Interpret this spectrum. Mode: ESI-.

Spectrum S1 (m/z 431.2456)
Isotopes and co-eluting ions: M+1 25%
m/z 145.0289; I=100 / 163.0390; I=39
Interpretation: The ion is C25H35O6-. A better scan would help confirm this. RT = 5.7 min Collision energy 30.
Fragment ions: 163.0390 C9H7O3- | 145.0289 C9H5O2-

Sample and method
Organism or sample type: Ipomoea batatas
Instrument: Shimadzu LCMS-9030
Study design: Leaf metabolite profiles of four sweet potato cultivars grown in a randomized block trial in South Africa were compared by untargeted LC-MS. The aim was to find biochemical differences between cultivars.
Method: reversed-phase C18, negative mode, Shimadzu LCMS-9030 qTOF
Material: leaves
Extract: 80% methanol
Strain: Bellevue
This injection: sample source: leaves Biological Replication
Project: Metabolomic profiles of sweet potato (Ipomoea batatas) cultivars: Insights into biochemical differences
